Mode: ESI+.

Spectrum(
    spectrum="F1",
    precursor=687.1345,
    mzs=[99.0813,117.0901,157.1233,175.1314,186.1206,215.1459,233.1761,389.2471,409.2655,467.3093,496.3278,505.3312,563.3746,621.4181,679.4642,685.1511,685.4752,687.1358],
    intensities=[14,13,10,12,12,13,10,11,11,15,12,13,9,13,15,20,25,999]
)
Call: No confident formula. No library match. RT 9.8 min.

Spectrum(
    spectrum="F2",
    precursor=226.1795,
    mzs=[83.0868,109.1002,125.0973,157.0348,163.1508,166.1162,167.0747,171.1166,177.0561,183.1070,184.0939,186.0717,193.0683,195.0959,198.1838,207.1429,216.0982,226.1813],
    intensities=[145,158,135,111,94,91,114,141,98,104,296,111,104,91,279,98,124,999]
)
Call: Losses from the precursor: CO to 198.1838. No confident formula. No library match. RT 3.9 min.

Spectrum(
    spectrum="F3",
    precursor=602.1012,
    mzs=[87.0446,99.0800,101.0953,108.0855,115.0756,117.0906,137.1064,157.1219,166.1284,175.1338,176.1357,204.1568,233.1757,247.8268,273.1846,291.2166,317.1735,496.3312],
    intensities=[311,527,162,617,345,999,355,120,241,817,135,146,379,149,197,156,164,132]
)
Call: Fragments with one fitting formula: 137.1064 C8H13N2+, 117.0906 C6H13O2+, 115.0756 C6H11O2+. No confident formula. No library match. RT 8.9 min.

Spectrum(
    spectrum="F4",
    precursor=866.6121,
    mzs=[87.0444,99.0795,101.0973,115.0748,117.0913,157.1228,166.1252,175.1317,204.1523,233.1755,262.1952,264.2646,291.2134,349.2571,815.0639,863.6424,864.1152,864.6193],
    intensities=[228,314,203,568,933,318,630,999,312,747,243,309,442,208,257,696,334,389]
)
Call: Fragments with one fitting formula: 157.1228 C9H17O2+, 117.0913 C6H13O2+, 87.0444 C4H7O2+. No confident formula. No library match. RT 8.5 min.

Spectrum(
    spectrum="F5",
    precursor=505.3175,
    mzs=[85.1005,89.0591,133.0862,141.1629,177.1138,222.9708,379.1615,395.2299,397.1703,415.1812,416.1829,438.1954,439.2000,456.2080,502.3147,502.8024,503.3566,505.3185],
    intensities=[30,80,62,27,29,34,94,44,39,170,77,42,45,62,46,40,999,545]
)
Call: Fragments with one fitting formula: 133.0862 C6H13O3+, 89.0591 C4H9O2+. No confident formula. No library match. RT 6.0 min.

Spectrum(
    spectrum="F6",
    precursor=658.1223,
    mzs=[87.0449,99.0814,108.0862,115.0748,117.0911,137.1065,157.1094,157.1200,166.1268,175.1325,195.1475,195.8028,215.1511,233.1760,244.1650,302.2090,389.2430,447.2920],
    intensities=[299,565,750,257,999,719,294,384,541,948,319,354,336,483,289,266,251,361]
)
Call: Fragments with one fitting formula: 137.1065 C8H13N2+, 117.0911 C6H13O2+. No confident formula. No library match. RT 9.0 min.

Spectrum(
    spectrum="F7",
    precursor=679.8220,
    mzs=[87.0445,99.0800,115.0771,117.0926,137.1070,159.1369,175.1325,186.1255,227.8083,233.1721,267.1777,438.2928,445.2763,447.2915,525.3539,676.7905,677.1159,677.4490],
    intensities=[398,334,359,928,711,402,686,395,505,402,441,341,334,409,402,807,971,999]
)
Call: Fragments with one fitting formula: 137.1070 C8H13N2+, 87.0445 C4H7O2+. No confident formula. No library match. RT 9.7 min.

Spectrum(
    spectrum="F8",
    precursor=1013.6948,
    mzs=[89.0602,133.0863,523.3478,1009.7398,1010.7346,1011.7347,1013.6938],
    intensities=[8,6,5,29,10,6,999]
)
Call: Fragments with one fitting formula: 133.0863 C6H13O3+, 89.0602 C4H9O2+. No confident formula. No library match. RT 7.5 min.
